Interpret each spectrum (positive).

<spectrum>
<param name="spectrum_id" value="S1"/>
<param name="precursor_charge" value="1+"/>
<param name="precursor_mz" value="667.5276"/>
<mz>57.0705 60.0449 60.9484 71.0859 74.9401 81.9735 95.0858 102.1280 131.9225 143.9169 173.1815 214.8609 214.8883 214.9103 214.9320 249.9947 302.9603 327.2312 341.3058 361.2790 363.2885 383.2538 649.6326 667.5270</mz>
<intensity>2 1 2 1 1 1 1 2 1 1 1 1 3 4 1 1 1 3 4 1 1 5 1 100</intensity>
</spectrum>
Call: The ion is C41H72NaO5+. This ion alone may not settle the call. RT 693 s.

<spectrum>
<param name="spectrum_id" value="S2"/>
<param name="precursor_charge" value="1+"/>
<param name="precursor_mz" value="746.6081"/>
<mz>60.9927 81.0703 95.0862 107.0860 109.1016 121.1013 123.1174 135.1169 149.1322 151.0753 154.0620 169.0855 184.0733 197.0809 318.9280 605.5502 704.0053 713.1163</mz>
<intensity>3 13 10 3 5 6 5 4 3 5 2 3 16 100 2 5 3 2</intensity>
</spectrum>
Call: Likely ubiquinol-8, COc1c(O)c(C)c(CC=C(C)CCC=C(C)CCC=C(C)CCC=C(C)CCC=C(C)CCC=C(C)CCC=C(C)CCC=C(C)C)c(O)c1OC (C49H76O4, [M+NH4]+). Class: Prenol lipids. (p = 0.73). RT 693 s.
Annotated peaks: m/z 605.5502 C39H73O4+; m/z 197.0809 C10H13O4+; m/z 184.0733 C9H12O4+•; m/z 151.0753 C9H11O2+; m/z 123.1174 C9H15+; m/z 121.1013 C9H13+; m/z 109.1016 C8H13+; m/z 95.0862 C7H11+; m/z 81.0703 C6H9+
Candidates for C49H76O4 [M+NH4]+, with the chance of each: ubiquinol-8, COc1c(O)c(C)c(CC=C(C)CCC=C(C)CCC=C(C)CCC=C(C)CCC=C(C)CCC=C(C)CCC=C(C)CCC=C(C)C)c(O)c1OC, p=73%; none of these, p=27%

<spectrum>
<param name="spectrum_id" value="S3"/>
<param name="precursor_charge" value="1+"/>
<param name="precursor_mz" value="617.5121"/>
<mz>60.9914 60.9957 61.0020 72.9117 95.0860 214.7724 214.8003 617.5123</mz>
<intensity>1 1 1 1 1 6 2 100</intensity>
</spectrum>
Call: The ion is C37H70NaO5+. This ion alone may not settle the call. RT 694 s.

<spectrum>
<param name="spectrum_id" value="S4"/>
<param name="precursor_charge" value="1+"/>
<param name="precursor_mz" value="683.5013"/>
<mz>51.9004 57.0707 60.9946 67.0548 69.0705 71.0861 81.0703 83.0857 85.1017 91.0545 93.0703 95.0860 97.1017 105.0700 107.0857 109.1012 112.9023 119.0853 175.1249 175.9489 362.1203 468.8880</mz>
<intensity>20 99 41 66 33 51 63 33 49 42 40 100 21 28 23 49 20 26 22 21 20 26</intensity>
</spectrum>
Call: Ion formula probably C41H72KO5+. RT 694 s.
Annotated peaks: m/z 119.0853 C9H11+; m/z 109.1012 C8H13+; m/z 107.0857 C8H11+; m/z 105.0700 C8H9+; m/z 97.1017 C7H13+; m/z 95.0860 C7H11+; m/z 93.0703 C7H9+; m/z 91.0545 C7H7+; m/z 85.1017 C6H13+; m/z 83.0857 C6H11+; m/z 81.0703 C6H9+; m/z 71.0861 C5H11+; m/z 69.0705 C5H9+; m/z 67.0548 C5H7+; m/z 57.0707 C4H9+

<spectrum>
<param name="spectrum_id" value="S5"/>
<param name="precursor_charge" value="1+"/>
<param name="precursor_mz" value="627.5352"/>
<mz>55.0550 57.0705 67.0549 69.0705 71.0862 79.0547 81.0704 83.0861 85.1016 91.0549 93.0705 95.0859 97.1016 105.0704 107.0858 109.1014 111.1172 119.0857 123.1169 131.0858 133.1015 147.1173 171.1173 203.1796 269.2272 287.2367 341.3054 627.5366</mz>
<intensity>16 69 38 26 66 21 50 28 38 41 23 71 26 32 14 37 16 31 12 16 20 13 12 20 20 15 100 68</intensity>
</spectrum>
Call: Ion formula probably C41H71O4+. (p = 0.51). RT 695 s.
Annotated peaks: m/z 627.5366 C41H71O4+ (precursor); m/z 341.3054 C21H41O3+; m/z 287.2367 C20H31O+; m/z 269.2272 C20H29+; m/z 203.1796 C15H23+; m/z 171.1173 C13H15+; m/z 147.1173 C11H15+; m/z 133.1015 C10H13+; m/z 131.0858 C10H11+; m/z 123.1169 C9H15+; m/z 119.0857 C9H11+; m/z 111.1172 C8H15+; m/z 109.1014 C8H13+; m/z 107.0858 C8H11+; m/z 105.0704 C8H9+; m/z 97.1016 C7H13+; m/z 95.0859 C7H11+; m/z 93.0705 C7H9+; m/z 91.0549 C7H7+; m/z 85.1016 C6H13+; m/z 83.0861 C6H11+; m/z 81.0704 C6H9+; m/z 79.0547 C6H7+; m/z 71.0862 C5H11+; m/z 69.0705 C5H9+; m/z 67.0549 C5H7+; m/z 57.0705 C4H9+; m/z 55.0550 C4H7+

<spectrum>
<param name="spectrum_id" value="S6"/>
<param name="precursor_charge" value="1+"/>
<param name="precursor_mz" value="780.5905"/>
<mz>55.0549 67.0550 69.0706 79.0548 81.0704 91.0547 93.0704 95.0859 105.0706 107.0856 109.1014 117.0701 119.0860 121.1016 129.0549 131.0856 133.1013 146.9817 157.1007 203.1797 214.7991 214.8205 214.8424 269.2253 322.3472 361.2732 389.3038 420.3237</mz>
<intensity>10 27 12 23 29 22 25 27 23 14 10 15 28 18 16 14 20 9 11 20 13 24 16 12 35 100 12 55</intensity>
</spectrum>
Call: The ion is C45H83NO7P+. Class: Glycerophospholipids. (p = 1.00). RT 695 s.
Annotated peaks: m/z 420.3237 C22H47NO4P+; m/z 322.3472 C22H44N+; m/z 203.1797 C15H23+; m/z 133.1013 C10H13+; m/z 131.0856 C10H11+; m/z 129.0549 C6H9O3+; m/z 121.1016 C9H13+; m/z 119.0860 C9H11+; m/z 117.0701 C9H9+; m/z 109.1014 C8H13+; m/z 107.0856 C8H11+; m/z 105.0706 C8H9+; m/z 95.0859 C7H11+; m/z 93.0704 C7H9+; m/z 91.0547 C7H7+; m/z 81.0704 C6H9+; m/z 79.0548 C6H7+; m/z 69.0706 C5H9+; m/z 67.0550 C5H7+; m/z 55.0549 C4H7+

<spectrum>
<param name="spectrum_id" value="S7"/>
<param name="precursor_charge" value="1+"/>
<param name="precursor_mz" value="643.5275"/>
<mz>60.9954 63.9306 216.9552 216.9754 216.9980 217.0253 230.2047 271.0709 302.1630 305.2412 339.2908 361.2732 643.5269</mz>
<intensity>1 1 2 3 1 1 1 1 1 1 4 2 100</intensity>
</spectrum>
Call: Ion formula probably C39H72NaO5+. RT 697 s.

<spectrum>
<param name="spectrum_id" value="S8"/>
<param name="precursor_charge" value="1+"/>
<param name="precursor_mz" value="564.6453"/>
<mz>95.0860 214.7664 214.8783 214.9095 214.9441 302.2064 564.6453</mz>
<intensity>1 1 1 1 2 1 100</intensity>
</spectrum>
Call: Reads as inorganic or metal-containing ion. (p = 0.65). RT 698 s.

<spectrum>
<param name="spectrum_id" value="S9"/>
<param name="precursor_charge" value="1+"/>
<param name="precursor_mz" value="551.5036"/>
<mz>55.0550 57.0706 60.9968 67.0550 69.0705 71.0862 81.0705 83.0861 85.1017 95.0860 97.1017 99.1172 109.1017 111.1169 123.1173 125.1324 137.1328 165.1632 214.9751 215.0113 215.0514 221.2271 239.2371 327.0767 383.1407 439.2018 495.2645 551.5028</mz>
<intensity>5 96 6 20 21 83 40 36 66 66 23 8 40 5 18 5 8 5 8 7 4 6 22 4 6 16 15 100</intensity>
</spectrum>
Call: Ion formula probably C35H67O4+. RT 699 s.
Annotated peaks: m/z 551.5028 C35H67O4+ (precursor); m/z 239.2371 C16H31O+; m/z 221.2271 C16H29+; m/z 137.1328 C10H17+; m/z 125.1324 C9H17+; m/z 123.1173 C9H15+; m/z 111.1169 C8H15+; m/z 109.1017 C8H13+; m/z 99.1172 C7H15+; m/z 97.1017 C7H13+; m/z 95.0860 C7H11+; m/z 85.1017 C6H13+; m/z 83.0861 C6H11+; m/z 81.0705 C6H9+; m/z 71.0862 C5H11+; m/z 69.0705 C5H9+; m/z 67.0550 C5H7+; m/z 57.0706 C4H9+; m/z 55.0550 C4H7+

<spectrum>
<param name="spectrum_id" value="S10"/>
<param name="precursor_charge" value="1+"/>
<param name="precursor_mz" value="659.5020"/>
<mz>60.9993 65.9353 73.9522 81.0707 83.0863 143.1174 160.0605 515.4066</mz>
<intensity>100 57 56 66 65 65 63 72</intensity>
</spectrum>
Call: The ion is C39H72KO5+. This ion alone may not settle the call. Much of the strong signal is not assigned to this ion. RT 701 s.

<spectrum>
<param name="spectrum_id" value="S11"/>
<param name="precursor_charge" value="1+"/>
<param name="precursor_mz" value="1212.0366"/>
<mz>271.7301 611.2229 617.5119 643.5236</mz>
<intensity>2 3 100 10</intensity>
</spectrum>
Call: Ion formula probably C74H140NaO10+. This ion alone may not settle the call. Much of the strong signal is not assigned to this ion. RT 701 s.

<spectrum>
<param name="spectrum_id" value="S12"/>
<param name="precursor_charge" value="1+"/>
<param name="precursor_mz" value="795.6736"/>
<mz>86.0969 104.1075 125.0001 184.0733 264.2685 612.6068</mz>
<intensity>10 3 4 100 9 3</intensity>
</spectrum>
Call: Probably SM 42:2;O2, C47H93N2O6P, as [M+H-H2O]+. This ion alone may not settle the call. (p = 0.88). RT 705 s.
Annotated peaks: m/z 264.2685 C18H34N+; m/z 184.0733 C5H15NO4P+; m/z 125.0001 C2H6O4P+; m/z 86.0969 C5H12N+

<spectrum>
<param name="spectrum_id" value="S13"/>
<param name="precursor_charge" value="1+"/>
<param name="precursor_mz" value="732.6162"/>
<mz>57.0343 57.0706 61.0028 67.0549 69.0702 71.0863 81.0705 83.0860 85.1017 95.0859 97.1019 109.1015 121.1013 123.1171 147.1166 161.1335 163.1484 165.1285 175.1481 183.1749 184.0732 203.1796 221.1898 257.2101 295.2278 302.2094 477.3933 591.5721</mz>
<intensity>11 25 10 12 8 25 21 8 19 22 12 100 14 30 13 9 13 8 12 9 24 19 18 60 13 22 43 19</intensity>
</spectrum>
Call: Ion formula probably C45H82NO6+. RT 706 s.
Annotated peaks: m/z 591.5721 C39H75O3+; m/z 477.3933 C30H53O4+; m/z 295.2278 C18H31O3+; m/z 221.1898 C15H25O+; m/z 203.1796 C15H23+; m/z 184.0732 C9H12O4+•; m/z 183.1749 C12H23O+; m/z 175.1481 C13H19+; m/z 165.1285 C11H17O+; m/z 163.1484 C12H19+; m/z 161.1335 C12H17+; m/z 147.1166 C11H15+; m/z 123.1171 C9H15+; m/z 121.1013 C9H13+; m/z 109.1015 C8H13+; m/z 97.1019 C7H13+; m/z 95.0859 C7H11+; m/z 85.1017 C6H13+; m/z 83.0860 C6H11+; m/z 81.0705 C6H9+; m/z 71.0863 C5H11+; m/z 69.0702 C5H9+; m/z 67.0549 C5H7+; m/z 57.0706 C4H9+; m/z 57.0343 C3H5O+

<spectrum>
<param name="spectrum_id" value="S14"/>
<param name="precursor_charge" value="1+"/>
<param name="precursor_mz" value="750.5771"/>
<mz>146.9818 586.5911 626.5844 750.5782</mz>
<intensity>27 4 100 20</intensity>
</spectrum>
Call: Ranked ion formulas (unconfirmed): C42H82NNaO6P+ (score 0.41, explains 94%). RT 709 s.

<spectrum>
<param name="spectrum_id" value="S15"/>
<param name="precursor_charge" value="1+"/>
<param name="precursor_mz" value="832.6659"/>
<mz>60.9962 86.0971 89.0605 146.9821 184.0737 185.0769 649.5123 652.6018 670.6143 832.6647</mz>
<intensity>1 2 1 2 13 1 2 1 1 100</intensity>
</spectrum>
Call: By mass alone: 89.0605 C4H9O2+, 86.0971 C5H12N+. RT 713 s.

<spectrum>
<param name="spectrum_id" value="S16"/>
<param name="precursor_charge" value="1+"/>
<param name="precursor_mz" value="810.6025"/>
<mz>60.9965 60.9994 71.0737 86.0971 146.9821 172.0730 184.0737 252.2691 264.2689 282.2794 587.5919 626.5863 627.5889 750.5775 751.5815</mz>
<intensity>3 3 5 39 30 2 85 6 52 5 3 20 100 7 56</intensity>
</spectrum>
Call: C46H85NO8P+; most likely C46H84NO8P as [M+H]+. No structure assigned. Class: Glycerophospholipids. (p = 0.74) The spectrum may be mixed. RT 715 s.
Annotated peaks: m/z 282.2794 C18H36NO+; m/z 264.2689 C18H34N+; m/z 252.2691 C17H34N+; m/z 184.0737 C5H15NO4P+; m/z 86.0971 C5H12N+
Candidates for C46H84NO8P [M+H]+, with the chance of each: CCCCCC=CCC=CCC=CCC=CCCCCCC(=O)OC(COC(=O)CCCCCCCCCCCCCCCCC)COP(=O)(O)OCCNC, p=5%; CCCCCC=CCC=CCC=CCC=CCCCC(=O)OC(COC(=O)CCCCCCCCCCCCCCCCCCC)COP(=O)(O)OCCNC, p=4%; none of these, p=91%

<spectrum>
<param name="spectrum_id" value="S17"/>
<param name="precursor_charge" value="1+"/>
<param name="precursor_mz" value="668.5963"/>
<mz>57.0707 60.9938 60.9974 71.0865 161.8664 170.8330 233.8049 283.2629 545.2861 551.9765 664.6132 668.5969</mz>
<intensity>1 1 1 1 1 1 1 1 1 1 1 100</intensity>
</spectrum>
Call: The ion is C42H79NNaO3+. This ion alone may not settle the call. RT 715 s.

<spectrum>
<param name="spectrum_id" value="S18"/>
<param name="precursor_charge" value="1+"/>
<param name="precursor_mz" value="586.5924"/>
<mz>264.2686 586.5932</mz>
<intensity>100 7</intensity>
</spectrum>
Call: C40H76NO+; most likely C40H79NO3 as [M+H-2H2O]+. No structure assigned. Class: Sphingolipids. (p = 0.85). RT 718 s.
Annotated peaks: m/z 586.5932 C40H76NO+ (precursor); m/z 264.2686 C18H34N+

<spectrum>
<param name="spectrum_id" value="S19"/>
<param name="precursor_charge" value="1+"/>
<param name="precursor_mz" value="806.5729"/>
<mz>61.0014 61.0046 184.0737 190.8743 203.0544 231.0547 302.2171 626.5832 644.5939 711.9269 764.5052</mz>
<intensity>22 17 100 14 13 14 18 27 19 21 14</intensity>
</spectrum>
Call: Probably PC 38:6, C46H80NO8P, as [M+H]+. This scan alone may not settle the call. (p = 0.86) The spectrum may be mixed. RT 718 s.
Annotated peaks: m/z 184.0737 C5H15NO4P+

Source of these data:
Organism or sample type: Mus musculus
Instrument: Thermo Q Exactive HF-X Orbitrap
Run details: genotype: wild type; extract: water/methanol/MTBE liquid-liquid partition; method: reversed phase C18 lipidomics, positive/negative switching; material: liver; strain: C57BL/6J; chromatography: Reversed phase; Acquity BEH C18 (100 x 2.1mm, 1.7um)
Study: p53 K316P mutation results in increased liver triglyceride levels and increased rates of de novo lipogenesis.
